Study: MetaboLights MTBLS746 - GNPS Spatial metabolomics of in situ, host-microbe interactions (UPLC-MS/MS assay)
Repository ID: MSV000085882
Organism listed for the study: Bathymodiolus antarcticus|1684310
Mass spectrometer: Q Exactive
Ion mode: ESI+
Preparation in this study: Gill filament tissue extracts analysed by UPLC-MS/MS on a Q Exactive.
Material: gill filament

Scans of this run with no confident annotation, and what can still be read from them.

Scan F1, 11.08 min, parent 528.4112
57.071 39 C4H9+
65.045 2
71.086 41 C5H11+
73.066 4
81.071 3
83.086 4 C6H11+
85.102 45 C6H13+
87.045 4
89.060 100 C4H9O2+
96.004 2
112.896 42
114.893 22
117.091 5 C6H13O2+
123.017 2
133.086 61 C6H13O3+
177.112 16 C8H17O4+
230.867 3
246.784 3
249.184 3
262.758 3
Annotation: Tentatively CCCCCCCCCCOCCOCCOCCOCCOCCOCCOCCOCCO or a related isomer (C26H54O9, [M+NH4]+). Estimated probability 0.69.
Possible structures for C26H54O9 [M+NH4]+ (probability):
CCCCCCCCCCOCCOCCOCCOCCOCCOCCOCCOCCO: 69%
something else: 31%

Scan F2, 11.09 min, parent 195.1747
55.055 17 C4H7+ (loss of C9H16O)
57.071 14 C4H9+ (loss of C9H14O)
69.071 46 C5H9+ (loss of C8H14O)
81.071 27 C6H9+ (loss of C7H14O)
83.086 29 C6H11+ (loss of C7H12O)
85.066 13 C5H9O+ (loss of C8H14)
89.060 44
93.071 19 C7H9+ (loss of C6H14O)
95.086 45 C7H11+ (loss of C6H12O)
97.065 12 C6H9O+ (loss of C7H14)
97.102 25 C7H13+ (loss of C6H10O)
107.086 26 C8H11+ (loss of C5H12O)
109.102 27 C8H13+ (loss of C5H10O)
111.081 17 C7H11O+ (loss of C6H12)
111.117 18 C8H15+ (loss of C5H8O)
116.968 97
121.102 38 C9H13+ (loss of C4H10O)
123.117 13 C9H15+ (loss of C4H8O)
125.096 20 C8H13O+ (loss of C5H10)
133.086 15
135.117 27 C10H15+ (loss of C3H8O)
136.048 19
137.133 13 C10H17+ (loss of C3H6O)
139.112 12 C9H15O+ (loss of C4H8)
163.076 68
177.091 46
177.164 83 C13H21+ (loss of H2O)
195.175 100 precursor
Annotation: Ion formula C13H23O+; adduct and structure open. Estimated probability 1.00.

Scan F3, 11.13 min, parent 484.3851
57.071 22 C4H9+
71.086 28 C5H11+
73.066 3
83.086 7 C6H11+
85.102 44 C6H13+
87.045 2
89.060 100 C4H9O2+
99.117 2
112.896 27
114.893 7
133.086 53 C6H13O3+
177.112 8 C8H17O4+
262.758 2
327.202 2
386.378 4
Annotation: Tentatively CCCCCCCCCCOCCOCCOCCOCCOCCOCCOCCO or a related isomer (C24H50O8, [M+NH4]+). Estimated probability 0.65.
Possible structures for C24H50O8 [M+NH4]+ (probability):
CCCCCCCCCCOCCOCCOCCOCCOCCOCCOCCO: 65%
something else: 35%

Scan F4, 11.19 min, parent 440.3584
57.071 31 C4H9+
71.086 31 C5H11+
83.086 9 C6H11+
85.102 37 C6H13+
89.060 100 C4H9O2+
99.117 2
112.896 3
114.893 3
133.086 52 C6H13O3+
177.112 12 C8H17O4+
283.175 4
Annotation: Tentatively CCCCCCCCCCOCCOCCOCCOCCOCCOCCO or a related isomer (C22H46O7, [M+NH4]+). Estimated probability 0.63.
Possible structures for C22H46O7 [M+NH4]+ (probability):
CCCCCCCCCCOCCOCCOCCOCCOCCOCCO: 63%
CC(C)CCCCCCCOCCOCCOCCOCCOCCOCCO: 6%
something else: 31%

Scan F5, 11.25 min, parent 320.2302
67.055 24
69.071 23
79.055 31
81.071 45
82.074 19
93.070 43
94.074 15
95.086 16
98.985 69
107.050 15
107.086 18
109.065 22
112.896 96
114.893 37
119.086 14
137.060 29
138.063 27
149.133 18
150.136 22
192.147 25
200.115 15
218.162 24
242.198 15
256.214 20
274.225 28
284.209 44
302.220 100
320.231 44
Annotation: Ion formula C20H31O3+; adduct and structure open. What was isolated is the M+1 isotope of that ion.

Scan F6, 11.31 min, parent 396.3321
57.071 30 C4H9+
60.082 7
71.086 43 C5H11+
83.086 8 C6H11+
85.102 43 C6H13+
89.060 100 C4H9O2+
99.117 5 C7H15+
112.896 20
114.894 8
133.086 59 C6H13O3+
141.164 2
151.097 7 C6H15O4+
177.112 10 C8H17O4+
239.149 18 C10H23O6+ (loss of C10H23N)
Annotation: Tentatively 2-[2-[2-[2-(2-decoxyethoxy)ethoxy]ethoxy]ethoxy]ethanol, CCCCCCCCCCOCCOCCOCCOCCOCCO or a related isomer (C20H42O6, [M+NH4]+). Estimated probability 0.51.
Possible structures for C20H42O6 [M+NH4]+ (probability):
2-[2-[2-[2-(2-decoxyethoxy)ethoxy]ethoxy]ethoxy]ethanol, CCCCCCCCCCOCCOCCOCCOCCOCCO: 51%
CCCCC(C)CCCCOCCOCCOCCOCCOCCO: 6%
CCCCCCC(C)CCOCCOCCOCCOCCOCCO: 5%
CC(C)CCCCCCCOCCOCCOCCOCCOCCO: 4%
CCCCCC(C)CCCOCCOCCOCCOCCOCCO: 4%
something else: 30%

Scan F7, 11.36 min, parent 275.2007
67.055 9 C5H7+
67.918 10
81.071 9 C6H9+ (loss of C12H18O2)
91.055 19 C7H7+ (loss of C11H20O2)
93.070 9 C7H9+ (loss of C11H18O2)
95.086 14 C7H11+ (loss of C11H16O2)
105.070 13 C8H9+ (loss of C10H18O2)
107.086 8 C8H11+ (loss of C10H16O2)
109.102 11 C8H13+ (loss of C10H14O2)
117.070 11 C9H9+ (loss of C9H18O2)
119.086 10 C9H11+ (loss of C9H16O2)
121.102 10 C9H13+ (loss of C9H14O2)
123.117 8 C9H15+ (loss of C9H12O2)
131.086 13 C10H11+ (loss of C8H16O2)
133.101 12 C10H13+ (loss of C8H14O2)
145.101 13 C11H13+ (loss of C7H14O2)
147.117 17 C11H15+ (loss of C7H12O2)
161.133 11 C12H17+ (loss of C6H10O2)
169.101 11
183.117 8
187.112 10 C13H15O+ (loss of C5H12O)
201.128 14 C14H17O+ (loss of C4H10O)
215.180 16 C16H23+ (loss of C2H4O2)
229.159 16 C16H21O+ (loss of C2H6O)
233.154 11 C15H21O2+ (loss of C3H6)
239.179 15 C18H23+ (loss of 2 H2O)
257.190 23
275.201 100 precursor
Annotation: Ion formula C18H27O2+; adduct and structure open. Estimated probability 1.00.

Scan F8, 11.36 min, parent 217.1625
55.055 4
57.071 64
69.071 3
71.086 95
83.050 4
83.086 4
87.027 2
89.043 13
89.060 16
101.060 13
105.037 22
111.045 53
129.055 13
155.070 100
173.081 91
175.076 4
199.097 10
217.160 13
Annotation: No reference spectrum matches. No formula scored well. Small ions: 71.086 C5H11+.

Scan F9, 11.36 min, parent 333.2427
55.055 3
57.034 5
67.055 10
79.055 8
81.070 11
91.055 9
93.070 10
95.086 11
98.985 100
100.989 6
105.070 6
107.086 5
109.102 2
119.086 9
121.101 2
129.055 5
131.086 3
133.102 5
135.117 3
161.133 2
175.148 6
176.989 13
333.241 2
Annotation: Ion formula C21H33O3+; adduct and structure open. Some main peaks are unassigned, so the spectrum may be mixed.

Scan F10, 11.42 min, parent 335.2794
57.071 42 C4H9+
71.086 50 C5H11+
83.086 9 C6H11+
85.102 48 C6H13+
89.060 100
95.086 3
107.071 3
112.896 3
133.086 39
151.097 3
177.112 6
195.123 16 C8H19O5+ (loss of C10H20)
Annotation: Tentatively 2-[2-[2-(2-decoxyethoxy)ethoxy]ethoxy]ethanol, CCCCCCCCCCOCCOCCOCCOCCO or a related isomer (C18H38O5, [M+H]+). Estimated probability 0.70.
Possible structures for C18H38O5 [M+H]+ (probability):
2-[2-[2-(2-decoxyethoxy)ethoxy]ethoxy]ethanol, CCCCCCCCCCOCCOCCOCCOCCO: 70%
something else: 30%

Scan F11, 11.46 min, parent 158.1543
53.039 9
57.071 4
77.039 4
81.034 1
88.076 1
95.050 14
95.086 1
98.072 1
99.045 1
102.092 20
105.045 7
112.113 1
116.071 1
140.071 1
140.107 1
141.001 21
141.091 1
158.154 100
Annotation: Ion C9H20NO+, likely [M+H]+ of C9H19NO; structure open.

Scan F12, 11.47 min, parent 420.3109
55.055 3
57.071 3
60.082 26 C3H10N+
67.055 16 C5H7+
69.071 3
71.086 3
79.055 6 C6H7+
81.071 19 C6H9+
85.029 100 C4H5O2+
93.070 14 C7H9+
95.086 14 C7H11+
107.086 9 C8H11+
109.101 2
112.896 3
114.894 2
119.086 2
121.102 7 C9H13+
133.101 8 C10H13+
135.117 7 C10H15+
144.102 8 C7H14NO2+
147.117 3
149.024 3
149.133 3
157.050 3
420.311 43 precursor
Annotation: Ion formula C25H42NO4+; adduct and structure open. Estimated probability 1.00.

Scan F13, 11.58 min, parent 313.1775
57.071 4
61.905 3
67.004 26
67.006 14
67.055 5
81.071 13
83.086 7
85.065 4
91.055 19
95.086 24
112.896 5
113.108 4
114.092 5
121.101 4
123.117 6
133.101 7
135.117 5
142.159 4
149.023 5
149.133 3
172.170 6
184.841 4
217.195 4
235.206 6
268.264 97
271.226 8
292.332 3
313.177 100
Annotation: Ion formula C18H26NaO3+; adduct and structure open. This ion alone may not settle the call.

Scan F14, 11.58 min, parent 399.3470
57.071 35 C4H9+
66.895 43
71.086 91 C5H11+
73.974 3
84.943 3
85.102 45 C6H13+
101.060 45 C5H9O2+
111.045 68 C6H7O2+
119.086 5 C9H11+
120.067 4
129.055 100 C6H9O3+
147.065 28 C6H11O4+
219.970 5
223.119 4
271.257 4
301.987 4
Annotation: Ion C24H47O4+, likely [M+H]+ of C24H46O4; structure open. Estimated probability 0.98.
Possible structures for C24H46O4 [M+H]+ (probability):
bis(7-methyloctyl) hexanedioate, CC(C)CCCCCCOC(=O)CCCCC(=O)OCCCCCCC(C)C: 16%
dinonyl hexanedioate, CCCCCCCCCOC(=O)CCCCC(=O)OCCCCCCCCC: 3%
something else: 81%

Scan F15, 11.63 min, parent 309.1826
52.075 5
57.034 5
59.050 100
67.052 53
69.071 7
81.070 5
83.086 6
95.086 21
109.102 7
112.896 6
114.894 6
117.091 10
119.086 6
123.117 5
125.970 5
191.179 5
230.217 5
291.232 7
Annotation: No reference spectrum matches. No formula scored well. Small ions: 119.086 C9H11+, 117.091 C6H13O2+, 109.102 C8H13+, 95.086 C7H11+, 83.086 C6H11+, 81.070 C6H9+, 69.071 C5H9+.

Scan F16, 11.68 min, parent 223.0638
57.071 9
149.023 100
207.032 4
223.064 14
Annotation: Reads as calcium adduct ion (CaC10H15O3+). Estimated probability 0.57.

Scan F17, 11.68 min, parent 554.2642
71.074 5
86.097 95 C5H12N+
104.107 4
162.956 100 C2H5KO4P+
175.148 2
223.064 3
285.010 3
299.062 2
333.242 8
355.070 4
495.191 12 C23H37KO7P+ (loss of C3H9N)
Annotation: Tentatively the lipid LPC 18:4 (C26H46NO7P, [M+K]+). Estimated probability 0.57.

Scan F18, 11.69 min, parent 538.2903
67.055 2
79.055 2
86.097 26 C5H12N+
91.055 2
93.070 2
95.086 2
104.107 3
119.086 4
121.102 2
129.055 3
133.102 3
146.982 100 C2H5NaO4P+
175.148 6 C13H19+
299.062 2
333.242 18 C19H34NaO3+
355.224 21
479.217 19 C23H37NaO7P+ (loss of C3H9N)
Annotation: Ion C26H46NNaO7P+, likely [M+Na]+ of C26H46NO7P; structure open. Likely class: Glycerophospholipids. Estimated probability 0.95.

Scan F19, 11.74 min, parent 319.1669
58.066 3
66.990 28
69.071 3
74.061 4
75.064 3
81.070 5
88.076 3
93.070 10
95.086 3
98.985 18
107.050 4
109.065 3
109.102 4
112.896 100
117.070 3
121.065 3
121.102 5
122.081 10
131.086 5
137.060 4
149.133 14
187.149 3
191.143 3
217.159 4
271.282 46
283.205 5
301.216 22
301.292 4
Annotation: Ion formula probably C17H28KO3+. This ion alone may not settle the call. Some main peaks are unassigned, so the spectrum may be mixed.
